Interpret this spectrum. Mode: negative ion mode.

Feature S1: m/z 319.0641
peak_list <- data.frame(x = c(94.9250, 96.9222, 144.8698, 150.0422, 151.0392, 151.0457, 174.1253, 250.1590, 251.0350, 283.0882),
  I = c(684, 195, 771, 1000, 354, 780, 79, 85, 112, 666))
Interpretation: The ion is C10H13ClN5O5-. What was isolated is the M+1 isotope of that ion. Elutes at 892 s.

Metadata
Organism: Mus musculus
Instrument: Thermo Exactive Plus Orbitrap
Treatment: cystine starvation plus LPS
Genotype: wild type
Method: HILIC, negative mode
Time: 9 h
Material: bone marrow-derived macrophages
Sample: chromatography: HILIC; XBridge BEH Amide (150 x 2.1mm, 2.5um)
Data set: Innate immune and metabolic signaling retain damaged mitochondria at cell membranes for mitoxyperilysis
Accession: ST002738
